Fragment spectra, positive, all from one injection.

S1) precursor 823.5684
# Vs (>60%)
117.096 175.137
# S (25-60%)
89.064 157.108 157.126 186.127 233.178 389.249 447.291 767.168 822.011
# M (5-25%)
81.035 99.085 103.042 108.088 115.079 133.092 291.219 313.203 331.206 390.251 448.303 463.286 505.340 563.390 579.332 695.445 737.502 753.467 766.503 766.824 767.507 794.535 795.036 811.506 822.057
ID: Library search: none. No formula scored well. Precursor loses C4H8 to 767.507. Eluted at 8.9 min.

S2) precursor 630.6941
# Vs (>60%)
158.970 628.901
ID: Reads as inorganic or metal-containing ion. This scan alone may not settle the call. Eluted at 11.6 min.

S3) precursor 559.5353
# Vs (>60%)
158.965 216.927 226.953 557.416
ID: Reads as inorganic or metal-containing ion. Eluted at 11.6 min.

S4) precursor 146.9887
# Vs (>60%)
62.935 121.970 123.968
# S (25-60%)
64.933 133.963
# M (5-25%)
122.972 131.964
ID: Reads as inorganic or metal-containing ion. Eluted at 10.7 min.

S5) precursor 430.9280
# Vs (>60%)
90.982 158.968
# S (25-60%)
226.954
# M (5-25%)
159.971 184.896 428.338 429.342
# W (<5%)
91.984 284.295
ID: Reads as inorganic or metal-containing ion. Eluted at 12.2 min.

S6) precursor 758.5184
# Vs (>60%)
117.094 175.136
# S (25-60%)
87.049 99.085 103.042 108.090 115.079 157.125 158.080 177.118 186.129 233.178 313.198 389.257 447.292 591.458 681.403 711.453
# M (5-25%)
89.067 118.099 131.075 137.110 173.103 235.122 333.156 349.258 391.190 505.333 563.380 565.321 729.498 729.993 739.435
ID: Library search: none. No formula scored well. Eluted at 8.4 min.

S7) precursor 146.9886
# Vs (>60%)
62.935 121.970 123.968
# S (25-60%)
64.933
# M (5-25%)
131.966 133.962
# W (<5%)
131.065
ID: Reads as inorganic or metal-containing ion. Eluted at 11.4 min.

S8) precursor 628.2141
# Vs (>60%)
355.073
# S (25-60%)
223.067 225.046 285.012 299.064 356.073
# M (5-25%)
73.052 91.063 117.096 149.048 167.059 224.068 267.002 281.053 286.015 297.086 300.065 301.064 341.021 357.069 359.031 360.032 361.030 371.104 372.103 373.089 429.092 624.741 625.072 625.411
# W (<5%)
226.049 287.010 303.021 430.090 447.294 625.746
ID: Reads as siloxane background ion. Eluted at 9.1 min.

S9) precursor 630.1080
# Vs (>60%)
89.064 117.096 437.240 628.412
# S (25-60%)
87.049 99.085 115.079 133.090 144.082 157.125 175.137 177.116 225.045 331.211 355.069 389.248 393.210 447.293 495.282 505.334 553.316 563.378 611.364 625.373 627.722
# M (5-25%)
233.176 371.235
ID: Reads as siloxane background ion. This scan alone may not settle the call. Eluted at 9.0 min.

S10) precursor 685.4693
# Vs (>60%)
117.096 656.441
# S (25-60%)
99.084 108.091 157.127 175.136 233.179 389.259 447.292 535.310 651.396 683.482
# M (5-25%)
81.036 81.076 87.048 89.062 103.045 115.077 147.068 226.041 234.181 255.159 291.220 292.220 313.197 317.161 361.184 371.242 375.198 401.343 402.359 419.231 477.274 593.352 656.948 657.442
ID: Tentative composition C34H69O13+. Another ion of the same compound would help confirm this. Eluted at 8.2 min.

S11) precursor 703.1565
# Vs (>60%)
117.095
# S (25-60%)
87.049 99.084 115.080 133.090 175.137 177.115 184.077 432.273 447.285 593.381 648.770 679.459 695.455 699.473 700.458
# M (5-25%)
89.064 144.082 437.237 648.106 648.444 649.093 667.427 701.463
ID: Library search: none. Ranked ion formulas (unconfirmed): C30H35BrF3N2O9+ (58% of fragment height). The first would be C30H34BrF3N2O9 as [M+H]+. Eluted at 9.5 min.

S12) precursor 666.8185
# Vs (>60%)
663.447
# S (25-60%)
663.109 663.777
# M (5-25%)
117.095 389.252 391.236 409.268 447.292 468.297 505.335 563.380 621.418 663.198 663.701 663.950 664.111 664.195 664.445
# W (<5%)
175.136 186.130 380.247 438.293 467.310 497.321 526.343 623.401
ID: Reads as inorganic or metal-containing ion. This scan alone may not settle the call. Eluted at 10.1 min.

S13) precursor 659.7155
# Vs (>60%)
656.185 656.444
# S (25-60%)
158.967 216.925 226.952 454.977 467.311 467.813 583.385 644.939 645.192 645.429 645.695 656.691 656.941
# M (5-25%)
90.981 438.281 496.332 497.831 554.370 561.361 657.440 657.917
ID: Reads as inorganic or metal-containing ion. This scan alone may not settle the call. Eluted at 12.1 min.

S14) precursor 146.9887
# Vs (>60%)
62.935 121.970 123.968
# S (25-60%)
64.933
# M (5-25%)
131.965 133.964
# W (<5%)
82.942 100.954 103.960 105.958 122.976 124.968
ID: Reads as inorganic or metal-containing ion. Eluted at 12.2 min.

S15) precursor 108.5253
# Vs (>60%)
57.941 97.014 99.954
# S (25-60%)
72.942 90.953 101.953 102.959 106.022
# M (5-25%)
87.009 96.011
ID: Reads as inorganic or metal-containing ion. Eluted at 12.3 min.

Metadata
Source: Mus musculus
Acquired on: impact
Preparation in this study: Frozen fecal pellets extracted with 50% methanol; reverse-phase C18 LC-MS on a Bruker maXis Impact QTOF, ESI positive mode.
Material: feces
Treatment: Trypanosoma cruzi infection (CL+Luc)
Infection phase: post
Latitude and longitude as deposited: 32.84 N, 117.26 W
Health: Chagas disease (infected)
Method: LC-MS C18 positive ESI, maXis Impact
Time: day 64 post-infection
Extract: 50% methanol
Accession: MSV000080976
